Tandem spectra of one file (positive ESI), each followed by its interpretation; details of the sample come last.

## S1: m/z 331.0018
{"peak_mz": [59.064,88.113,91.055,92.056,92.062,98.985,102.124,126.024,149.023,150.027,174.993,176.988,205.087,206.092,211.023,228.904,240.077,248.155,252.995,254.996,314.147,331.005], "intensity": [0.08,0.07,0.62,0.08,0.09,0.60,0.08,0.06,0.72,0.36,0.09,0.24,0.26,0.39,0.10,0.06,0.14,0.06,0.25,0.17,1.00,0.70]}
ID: Small ions: 91.055 C7H7+, 88.113 C5H14N+. Often a marker: 91.055 (benzyl or tropylium); isomers are possible. No formula scored well. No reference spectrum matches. It comes off at 6 s.

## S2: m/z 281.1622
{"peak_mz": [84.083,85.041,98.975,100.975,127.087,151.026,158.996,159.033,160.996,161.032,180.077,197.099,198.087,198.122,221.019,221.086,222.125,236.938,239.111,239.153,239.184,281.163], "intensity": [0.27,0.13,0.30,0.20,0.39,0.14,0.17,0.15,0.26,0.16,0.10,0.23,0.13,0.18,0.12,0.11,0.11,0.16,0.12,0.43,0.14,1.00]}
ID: Losses from the precursor: C2H2O to 239.153. Small ions: 85.041 C3H5N2O+. No formula scored well. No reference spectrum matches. It comes off at 9 s.

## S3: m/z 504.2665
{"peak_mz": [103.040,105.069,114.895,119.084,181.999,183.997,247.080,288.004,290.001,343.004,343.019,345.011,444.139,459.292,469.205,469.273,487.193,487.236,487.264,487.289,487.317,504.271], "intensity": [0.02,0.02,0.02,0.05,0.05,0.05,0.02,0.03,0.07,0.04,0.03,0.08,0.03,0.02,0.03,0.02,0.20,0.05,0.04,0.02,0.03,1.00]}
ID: Small ions: 105.069 C8H9+, 103.040 C4H7O3+. No formula scored well. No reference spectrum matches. It comes off at 21 s.

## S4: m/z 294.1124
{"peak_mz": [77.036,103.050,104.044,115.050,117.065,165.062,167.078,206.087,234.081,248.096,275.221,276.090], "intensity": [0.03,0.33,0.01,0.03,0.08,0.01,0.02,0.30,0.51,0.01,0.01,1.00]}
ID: Composition C18H16NO3+; not identified further. This scan alone may not settle the call. Much of the strong signal is not assigned to this ion. It comes off at 24 s.

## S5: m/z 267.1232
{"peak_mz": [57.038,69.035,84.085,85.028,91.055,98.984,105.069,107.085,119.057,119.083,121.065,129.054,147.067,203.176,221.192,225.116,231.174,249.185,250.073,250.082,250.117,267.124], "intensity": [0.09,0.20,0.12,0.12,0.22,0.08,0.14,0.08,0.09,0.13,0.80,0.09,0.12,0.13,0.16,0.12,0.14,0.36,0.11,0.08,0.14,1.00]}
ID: Tentative composition C14H19O5+. It comes off at 32 s.

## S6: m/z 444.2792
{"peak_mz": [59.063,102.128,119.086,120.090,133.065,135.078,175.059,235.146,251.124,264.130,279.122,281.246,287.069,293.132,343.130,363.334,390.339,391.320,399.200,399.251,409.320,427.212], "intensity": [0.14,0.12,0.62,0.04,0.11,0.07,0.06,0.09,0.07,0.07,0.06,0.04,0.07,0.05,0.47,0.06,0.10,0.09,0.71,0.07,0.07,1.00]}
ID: Small ions: 119.086 C9H11+, 102.128 C6H16N+. No formula scored well. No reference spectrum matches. It comes off at 58 s.

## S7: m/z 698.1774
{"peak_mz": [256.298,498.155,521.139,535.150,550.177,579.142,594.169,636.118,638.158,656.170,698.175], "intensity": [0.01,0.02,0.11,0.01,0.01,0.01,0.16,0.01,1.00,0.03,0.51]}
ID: Losses from the precursor: C2H4O2 to 638.158. Ranked ion formulas (unconfirmed): C26H36NO21+ (score 0.17, explains 96%). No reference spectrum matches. It comes off at 87 s.

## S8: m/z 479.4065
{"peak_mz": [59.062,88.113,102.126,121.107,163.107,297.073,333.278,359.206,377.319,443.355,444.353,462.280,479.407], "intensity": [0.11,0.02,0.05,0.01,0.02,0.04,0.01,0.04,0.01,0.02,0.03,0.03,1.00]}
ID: Small ions: 163.107 C6H15N2O3+, 88.113 C5H14N+. No formula scored well. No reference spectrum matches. It comes off at 124 s.

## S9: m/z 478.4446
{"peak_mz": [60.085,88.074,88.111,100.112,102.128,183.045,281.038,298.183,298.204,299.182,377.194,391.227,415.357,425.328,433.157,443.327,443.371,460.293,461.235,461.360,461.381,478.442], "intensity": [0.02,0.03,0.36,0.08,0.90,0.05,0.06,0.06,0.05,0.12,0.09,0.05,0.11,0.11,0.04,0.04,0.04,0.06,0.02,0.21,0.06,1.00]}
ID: Small ions: 102.128 C6H16N+, 100.112 C6H14N+, 88.111 C5H14N+. No formula scored well. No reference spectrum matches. It comes off at 127 s.

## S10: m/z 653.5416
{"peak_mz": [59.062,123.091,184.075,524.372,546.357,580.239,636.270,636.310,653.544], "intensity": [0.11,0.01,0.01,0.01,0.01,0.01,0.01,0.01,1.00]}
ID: Tentative composition C38H73N2O6+. This ion alone may not settle the call. It comes off at 141 s.

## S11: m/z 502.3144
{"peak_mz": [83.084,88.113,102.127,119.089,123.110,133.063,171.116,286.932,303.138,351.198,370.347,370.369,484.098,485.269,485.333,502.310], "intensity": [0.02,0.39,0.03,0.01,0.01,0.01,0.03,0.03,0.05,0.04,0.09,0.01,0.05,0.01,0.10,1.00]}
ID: Small ions: 102.127 C6H16N+, 88.113 C5H14N+. No formula scored well. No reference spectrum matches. It comes off at 173 s.

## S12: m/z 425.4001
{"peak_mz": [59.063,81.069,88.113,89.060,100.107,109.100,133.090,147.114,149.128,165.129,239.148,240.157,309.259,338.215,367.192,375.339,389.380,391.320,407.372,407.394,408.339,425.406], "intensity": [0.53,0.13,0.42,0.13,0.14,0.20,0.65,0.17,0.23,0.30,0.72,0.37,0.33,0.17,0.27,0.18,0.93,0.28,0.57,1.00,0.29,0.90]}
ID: Losses from the precursor: 2 H2O to 389.380. Small ions: 149.128 C6H17N2O2+, 89.060 C4H9O2+, 88.113 C5H14N+. No formula scored well. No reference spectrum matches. It comes off at 178 s.

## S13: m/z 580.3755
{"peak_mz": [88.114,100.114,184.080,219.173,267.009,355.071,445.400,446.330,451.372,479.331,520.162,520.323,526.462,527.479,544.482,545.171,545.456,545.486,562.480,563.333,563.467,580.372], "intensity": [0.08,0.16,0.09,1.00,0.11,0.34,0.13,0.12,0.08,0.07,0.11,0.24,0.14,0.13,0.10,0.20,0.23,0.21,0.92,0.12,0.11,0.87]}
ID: Tentative composition C32H55NO6P+. It comes off at 194 s.

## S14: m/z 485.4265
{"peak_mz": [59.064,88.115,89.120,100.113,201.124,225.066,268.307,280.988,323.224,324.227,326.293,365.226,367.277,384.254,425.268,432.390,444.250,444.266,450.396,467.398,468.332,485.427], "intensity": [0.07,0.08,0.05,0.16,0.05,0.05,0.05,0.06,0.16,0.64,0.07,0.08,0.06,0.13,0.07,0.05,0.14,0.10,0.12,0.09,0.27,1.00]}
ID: Small ions: 100.113 C6H14N+. No formula scored well. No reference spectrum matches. It comes off at 199 s.

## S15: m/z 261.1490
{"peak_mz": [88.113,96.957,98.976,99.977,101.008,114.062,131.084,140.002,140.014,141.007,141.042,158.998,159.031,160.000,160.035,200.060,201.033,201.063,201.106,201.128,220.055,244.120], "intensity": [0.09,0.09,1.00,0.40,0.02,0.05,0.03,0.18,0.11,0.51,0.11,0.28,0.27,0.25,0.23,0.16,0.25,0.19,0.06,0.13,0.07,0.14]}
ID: Losses from the precursor: C2H4O2 to 201.128. Small ions: 88.113 C5H14N+. No formula scored well. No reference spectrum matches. It comes off at 203 s.

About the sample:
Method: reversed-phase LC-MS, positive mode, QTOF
Run type: pooled QC
Study: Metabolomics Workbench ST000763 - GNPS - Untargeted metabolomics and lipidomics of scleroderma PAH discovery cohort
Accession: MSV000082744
